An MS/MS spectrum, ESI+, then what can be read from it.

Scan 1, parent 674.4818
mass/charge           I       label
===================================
    85.1017          69    C6H13+
    87.0446         145   C4H7O2+
    89.0602         182
    95.0860          41    C7H11+
   115.0757          80  C6H11O2+
   121.0649          48    C8H9O+
   129.0911         999  C7H13O2+
   130.0944          83
   133.0860         111
   674.4853          72 precursor
Interpretation: Tentative composition C36H68NO10+. Eluted at 5.8 min.

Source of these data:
Listed for the study as a whole: Homo sapiens, environmental samples
Acquired on: Orbitrap (Q-Exactive)
Study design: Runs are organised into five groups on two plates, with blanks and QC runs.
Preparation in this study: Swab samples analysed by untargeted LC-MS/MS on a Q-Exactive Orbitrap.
Material: swab
